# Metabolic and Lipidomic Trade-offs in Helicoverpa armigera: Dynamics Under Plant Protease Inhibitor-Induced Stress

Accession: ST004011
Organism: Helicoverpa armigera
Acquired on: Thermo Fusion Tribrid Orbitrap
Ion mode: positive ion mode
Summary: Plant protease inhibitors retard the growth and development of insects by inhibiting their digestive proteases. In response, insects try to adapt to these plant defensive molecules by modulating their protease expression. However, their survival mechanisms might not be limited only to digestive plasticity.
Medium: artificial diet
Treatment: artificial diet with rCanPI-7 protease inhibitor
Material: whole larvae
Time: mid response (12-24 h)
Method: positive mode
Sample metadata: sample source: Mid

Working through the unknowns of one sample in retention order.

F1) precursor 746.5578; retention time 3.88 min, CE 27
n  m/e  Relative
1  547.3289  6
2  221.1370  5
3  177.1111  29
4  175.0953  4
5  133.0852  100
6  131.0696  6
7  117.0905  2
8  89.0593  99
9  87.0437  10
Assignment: Ion formula probably C37H80NO13+. Likely class: Organooxygen compounds. Confidence 0.66.
Chance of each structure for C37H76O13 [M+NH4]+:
- 0.16 CCCCCCCCCCCCCOCCOCCOCCOCCOCCOCCOCCOCCOCCOCCOCCOCCO
- 0.06 CCCCCCCCCCCC(C)OCCOCCOCCOCCOCCOCCOCCOCCOCCOCCOCCOCCO (in silico)
- 0.78 other
Assigned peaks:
- 87.0437 = C4H7O2+
- 89.0593 = C4H9O2+
- 131.0696 = C6H11O3+
- 133.0852 = C6H13O3+
- 175.0953 = C8H15O4+
- 177.1111 = C8H17O4+
- 221.1370 = C10H21O5+
- 547.3289 = C24H51O13+

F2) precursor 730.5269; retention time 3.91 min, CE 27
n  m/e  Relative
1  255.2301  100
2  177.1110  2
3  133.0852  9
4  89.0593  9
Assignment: Likely CCCCCCCCCCCCCC(=O)OCCOCCOCCOCCOCCOCCOCCOCCOCCOCCOCCO or a close isomer (C36H72O13, [M+NH4]+). Likely class: Fatty Acyls. Confidence 0.76.
Chance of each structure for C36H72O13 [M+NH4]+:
- 0.76 CCCCCCCCCCCCCC(=O)OCCOCCOCCOCCOCCOCCOCCOCCOCCOCCOCCO
- 0.24 other
Assigned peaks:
- 89.0593 = C4H9O2+
- 133.0852 = C6H13O3+
- 255.2301 = C16H31O2+

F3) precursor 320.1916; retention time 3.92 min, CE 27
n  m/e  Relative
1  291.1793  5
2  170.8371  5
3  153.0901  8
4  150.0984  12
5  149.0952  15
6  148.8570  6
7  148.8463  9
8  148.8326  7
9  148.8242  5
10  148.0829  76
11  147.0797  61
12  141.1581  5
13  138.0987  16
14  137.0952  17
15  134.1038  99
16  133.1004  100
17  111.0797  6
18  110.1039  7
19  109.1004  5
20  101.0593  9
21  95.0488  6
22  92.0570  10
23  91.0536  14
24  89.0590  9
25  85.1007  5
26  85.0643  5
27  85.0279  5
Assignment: Low-mass fragments fit 133.1004 C10H13+, 91.0536 C7H7+, 89.0590 C4H9O2+, 85.1007 C6H13+, 85.0279 C4H5O2+. No formula scored well. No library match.
